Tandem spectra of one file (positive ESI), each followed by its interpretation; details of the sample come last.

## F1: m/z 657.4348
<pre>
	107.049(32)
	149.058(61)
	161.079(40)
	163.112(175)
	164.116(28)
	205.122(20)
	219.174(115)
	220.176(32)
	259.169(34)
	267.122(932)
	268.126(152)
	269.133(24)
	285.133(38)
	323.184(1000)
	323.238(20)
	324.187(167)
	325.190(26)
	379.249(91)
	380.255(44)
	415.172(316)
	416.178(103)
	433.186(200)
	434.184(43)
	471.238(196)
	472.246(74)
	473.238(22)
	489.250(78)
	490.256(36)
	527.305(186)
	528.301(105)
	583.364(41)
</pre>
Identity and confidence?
[M+H]+ of C39H60O8; best candidate, uncertain: CC(C)(C)c1cc(CCC(=O)OCC(CO)(CO)COC(=O)CCc2cc(C(C)(C)C)c(O)c(C(C)(C)C)c2)cc(C(C)(C)C)c1O. Class: Benzene and substituted derivatives. Confidence 0.65. Elutes at 511 s.
Possible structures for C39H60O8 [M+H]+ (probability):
65% CC(C)(C)c1cc(CCC(=O)OCC(CO)(CO)COC(=O)CCc2cc(C(C)(C)C)c(O)c(C(C)(C)C)c2)cc(C(C)(C)C)c1O
7% CC(C)(C)c1cc(CCC(=O)OCC(C)(COC(=O)CCc2cc(C(C)(C)C)c(O)c(C(C)(C)C)c2)C(O)O)cc(C(C)(C)C)c1O
28% not listed
Annotated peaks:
149.058 C9H9O2+
161.079 C7H13O4+
219.174 C15H23O+
267.122 C14H19O5+
323.184 C18H27O5+
415.172 C23H27O7+
433.186 C23H29O8+
471.238 C27H35O7+

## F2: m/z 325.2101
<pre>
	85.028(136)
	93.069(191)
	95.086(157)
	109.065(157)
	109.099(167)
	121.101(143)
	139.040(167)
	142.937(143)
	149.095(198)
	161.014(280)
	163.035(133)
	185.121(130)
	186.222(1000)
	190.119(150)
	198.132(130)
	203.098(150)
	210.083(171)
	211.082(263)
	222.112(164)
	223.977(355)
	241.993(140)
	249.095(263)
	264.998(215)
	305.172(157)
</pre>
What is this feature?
Fragments with one fitting formula: 121.101 C9H13+, 109.065 C7H9O+, 95.086 C7H11+, 85.028 C4H5O2+. Elutes at 515 s.

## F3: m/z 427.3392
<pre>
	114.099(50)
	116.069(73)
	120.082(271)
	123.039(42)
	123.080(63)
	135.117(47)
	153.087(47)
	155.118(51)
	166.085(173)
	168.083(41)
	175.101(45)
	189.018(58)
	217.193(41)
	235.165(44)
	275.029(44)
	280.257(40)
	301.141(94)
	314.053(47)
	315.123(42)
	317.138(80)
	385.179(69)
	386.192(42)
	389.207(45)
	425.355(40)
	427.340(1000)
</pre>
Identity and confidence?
Fragments with one fitting formula: 155.118 C8H15N2O+, 116.069 C5H10NO2+. Elutes at 542 s.

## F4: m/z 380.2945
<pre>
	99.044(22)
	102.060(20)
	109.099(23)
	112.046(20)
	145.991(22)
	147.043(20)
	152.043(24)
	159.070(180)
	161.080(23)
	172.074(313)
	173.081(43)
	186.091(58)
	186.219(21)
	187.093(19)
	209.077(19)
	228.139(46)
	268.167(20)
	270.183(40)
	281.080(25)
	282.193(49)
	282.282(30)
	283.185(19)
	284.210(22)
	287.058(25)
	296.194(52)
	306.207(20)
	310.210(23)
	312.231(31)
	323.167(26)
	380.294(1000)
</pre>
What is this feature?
C26H38NO+; most likely C26H37NO as [M+H]+. No structure assigned. A better scan would help confirm this. Confidence 0.70. Elutes at 516 s.
Possible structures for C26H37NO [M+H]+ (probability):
9% 1-prop-2-enyl-2-[(E)-tetradec-1-enyl]quinolin-4-one, C=CCn1c(C=CCCCCCCCCCCCC)cc(=O)c2ccccc21
4% 1-propyl-2-tetradec-3-ynylquinolin-4-one, CCCCCCCCCCC#CCCc1cc(=O)c2ccccc2n1CCC
87% not listed
Annotated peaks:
109.099 C8H13+
172.074 C11H10NO+
173.081 C11H11NO+•
186.091 C12H12NO+
186.219 C12H28N+
268.167 C18H22NO+
270.183 C18H24NO+
312.231 C21H30NO+ loss of C5H8
380.294 C26H38NO+ (precursor)

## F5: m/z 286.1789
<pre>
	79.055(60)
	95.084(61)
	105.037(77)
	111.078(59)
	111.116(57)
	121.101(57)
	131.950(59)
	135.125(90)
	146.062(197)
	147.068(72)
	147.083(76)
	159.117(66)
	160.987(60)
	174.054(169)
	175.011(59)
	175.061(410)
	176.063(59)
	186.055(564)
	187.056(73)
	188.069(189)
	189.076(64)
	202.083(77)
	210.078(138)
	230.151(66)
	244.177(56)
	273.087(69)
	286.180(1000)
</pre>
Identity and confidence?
The ion is C18H24NO2+. A better scan would help confirm this. Elutes at 456 s.

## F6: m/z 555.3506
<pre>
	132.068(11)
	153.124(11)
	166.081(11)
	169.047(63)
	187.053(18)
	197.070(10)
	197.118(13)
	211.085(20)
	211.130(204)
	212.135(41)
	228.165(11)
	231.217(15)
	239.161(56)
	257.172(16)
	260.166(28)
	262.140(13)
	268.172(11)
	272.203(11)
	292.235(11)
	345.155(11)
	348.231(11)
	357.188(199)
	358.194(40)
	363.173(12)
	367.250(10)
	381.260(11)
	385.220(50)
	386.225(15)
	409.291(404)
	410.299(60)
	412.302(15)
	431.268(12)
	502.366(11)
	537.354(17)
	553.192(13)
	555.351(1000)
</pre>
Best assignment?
[M+Na]+ of C28H52O9; a weak lead is CCCCCCCCCC(CC(=O)O)OC(=O)CC(CCCCCCC)OC1OC(C)C(O)C(O)C1O or something close to it. Class: Fatty Acyls. Confidence 0.52. Elutes at 483 s.
Possible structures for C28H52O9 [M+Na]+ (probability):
40% CCCCCCCCCC(CC(=O)O)OC(=O)CC(CCCCCCC)OC1OC(C)C(O)C(O)C1O
15% CCCCCCCCCC(CC(=O)OC(CCCCCCC)CC(=O)O)OC1OC(C)C(O)C(O)C1O
45% not listed
Annotated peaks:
169.047 C6H10NaO4+
211.130 C10H20NaO3+
409.291 C22H42NaO5+
555.351 C28H52NaO9+ (precursor)

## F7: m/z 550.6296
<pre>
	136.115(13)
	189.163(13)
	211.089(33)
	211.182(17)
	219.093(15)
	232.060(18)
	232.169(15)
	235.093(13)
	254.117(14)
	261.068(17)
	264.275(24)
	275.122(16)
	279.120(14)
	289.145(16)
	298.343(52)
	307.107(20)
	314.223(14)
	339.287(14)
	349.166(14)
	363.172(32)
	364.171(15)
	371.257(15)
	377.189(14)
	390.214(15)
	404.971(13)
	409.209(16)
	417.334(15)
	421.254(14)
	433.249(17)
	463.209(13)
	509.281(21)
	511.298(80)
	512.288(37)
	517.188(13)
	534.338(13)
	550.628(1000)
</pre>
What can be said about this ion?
Tentative composition C38H80N+. A better scan would help confirm this. Elutes at 556 s.

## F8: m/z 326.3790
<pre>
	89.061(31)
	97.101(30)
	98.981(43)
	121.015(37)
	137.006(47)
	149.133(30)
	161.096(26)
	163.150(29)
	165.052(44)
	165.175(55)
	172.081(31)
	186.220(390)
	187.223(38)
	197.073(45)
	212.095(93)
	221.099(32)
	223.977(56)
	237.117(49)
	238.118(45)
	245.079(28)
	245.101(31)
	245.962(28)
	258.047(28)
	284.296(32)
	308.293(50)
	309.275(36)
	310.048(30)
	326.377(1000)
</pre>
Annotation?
Tentative composition C22H48N+. A better scan would help confirm this. Elutes at 481 s.

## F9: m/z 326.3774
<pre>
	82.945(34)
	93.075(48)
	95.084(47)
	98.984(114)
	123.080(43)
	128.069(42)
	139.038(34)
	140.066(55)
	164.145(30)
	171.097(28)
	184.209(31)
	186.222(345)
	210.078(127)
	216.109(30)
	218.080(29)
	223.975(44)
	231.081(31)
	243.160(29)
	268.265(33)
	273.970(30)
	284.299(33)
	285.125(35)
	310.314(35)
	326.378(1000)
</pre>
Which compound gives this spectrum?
Tentative composition C22H48N+. Elutes at 522 s.

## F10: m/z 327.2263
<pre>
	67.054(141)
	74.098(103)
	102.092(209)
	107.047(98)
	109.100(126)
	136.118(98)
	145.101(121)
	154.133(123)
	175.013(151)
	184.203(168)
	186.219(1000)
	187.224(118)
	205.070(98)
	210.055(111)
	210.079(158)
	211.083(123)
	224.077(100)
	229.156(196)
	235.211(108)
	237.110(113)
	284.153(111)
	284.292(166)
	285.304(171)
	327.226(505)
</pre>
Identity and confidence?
Fragments with one fitting formula: 102.092 C5H12NO+, 67.054 C5H7+. Tentative formulas, best first: C17H31N2O4+, score 0.24. Elutes at 547 s.

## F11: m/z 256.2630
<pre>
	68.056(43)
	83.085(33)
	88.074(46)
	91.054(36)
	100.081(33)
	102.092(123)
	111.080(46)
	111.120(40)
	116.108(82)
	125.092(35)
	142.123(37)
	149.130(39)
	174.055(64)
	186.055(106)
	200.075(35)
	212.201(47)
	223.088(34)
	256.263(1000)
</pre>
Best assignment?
Tentative composition C16H34NO+. Elutes at 495 s.

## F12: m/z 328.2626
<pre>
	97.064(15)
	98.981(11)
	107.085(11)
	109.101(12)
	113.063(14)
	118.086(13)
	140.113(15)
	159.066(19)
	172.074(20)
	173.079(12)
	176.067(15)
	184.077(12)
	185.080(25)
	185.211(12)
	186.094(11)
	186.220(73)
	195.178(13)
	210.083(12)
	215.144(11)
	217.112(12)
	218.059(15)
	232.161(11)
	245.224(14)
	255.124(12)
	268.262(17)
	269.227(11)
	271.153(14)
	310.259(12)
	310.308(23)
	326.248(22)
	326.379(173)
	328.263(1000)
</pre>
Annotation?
Tentative composition C22H34NO+. A better scan would help confirm this. Elutes at 489 s.

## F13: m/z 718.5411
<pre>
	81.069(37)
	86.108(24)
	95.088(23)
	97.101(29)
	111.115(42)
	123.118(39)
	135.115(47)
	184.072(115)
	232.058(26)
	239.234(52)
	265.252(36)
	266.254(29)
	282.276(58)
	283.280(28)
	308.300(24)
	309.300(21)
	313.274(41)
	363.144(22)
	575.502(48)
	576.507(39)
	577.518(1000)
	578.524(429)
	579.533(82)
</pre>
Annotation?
Losses from the precursor: C2H8NO4P to 577.518. Tentative formulas, best first: C39H76NO10+, score 0.34. Elutes at 523 s.

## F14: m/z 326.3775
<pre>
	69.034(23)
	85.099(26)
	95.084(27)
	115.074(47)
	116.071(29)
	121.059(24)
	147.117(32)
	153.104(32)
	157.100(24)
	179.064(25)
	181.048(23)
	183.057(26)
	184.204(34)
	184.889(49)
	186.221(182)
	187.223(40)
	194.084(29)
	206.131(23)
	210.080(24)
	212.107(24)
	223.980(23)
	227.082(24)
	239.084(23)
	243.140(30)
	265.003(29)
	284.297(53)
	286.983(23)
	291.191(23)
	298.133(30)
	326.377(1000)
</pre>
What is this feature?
[M]+ of C22H48N; a weak lead is Didecyl-dimethylammonium, CCCCCCCCCC[N+](C)(C)CCCCCCCCCC or something close to it. Elutes at 576 s.

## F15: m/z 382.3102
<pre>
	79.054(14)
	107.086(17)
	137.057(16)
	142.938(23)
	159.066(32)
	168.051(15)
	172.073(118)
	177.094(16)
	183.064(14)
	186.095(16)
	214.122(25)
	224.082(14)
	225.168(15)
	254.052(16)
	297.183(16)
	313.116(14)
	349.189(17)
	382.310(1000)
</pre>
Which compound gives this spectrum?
Tentative composition C26H40NO+. A better scan would help confirm this. Elutes at 551 s.

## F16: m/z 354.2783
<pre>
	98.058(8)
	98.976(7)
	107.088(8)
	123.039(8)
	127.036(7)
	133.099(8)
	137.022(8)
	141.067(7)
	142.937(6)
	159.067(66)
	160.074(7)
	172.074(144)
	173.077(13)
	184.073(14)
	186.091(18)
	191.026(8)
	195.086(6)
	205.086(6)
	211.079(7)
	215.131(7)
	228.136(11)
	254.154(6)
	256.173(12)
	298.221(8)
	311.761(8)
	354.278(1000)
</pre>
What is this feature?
Tentative composition C24H36NO+. A better scan would help confirm this. Confidence 0.75. Elutes at 498 s.
Possible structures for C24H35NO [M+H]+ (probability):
6% CCCCCC=CCCCCCCCCc1cc(=O)c2ccccc2[nH]1 (in silico)
3% 1-methyl-2-[(Z)-tetradec-4-enyl]quinolin-4-one, CCCCCCCCCC=CCCCc1cc(=O)c2ccccc2n1C
3% 1-ethyl-2-[(E)-tridec-1-enyl]quinolin-4-one, CCCCCCCCCCCC=Cc1cc(=O)c2ccccc2n1CC
88% not listed
Annotated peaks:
159.067 C10H9NO+•
160.074 C10H10NO+
172.074 C11H10NO+
186.091 C12H12NO+
228.136 C15H18NO+
354.278 C24H36NO+ (precursor)

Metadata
Sample origin: Pseudomonas aeruginosa
Mass spectrometer: impact
This injection: strain: PAO1; time: 72 h; setting: static 24-well plate, 37 C; porcine gastric mucin % w/v: 2; medium: SDSU artificial sputum medium
Title: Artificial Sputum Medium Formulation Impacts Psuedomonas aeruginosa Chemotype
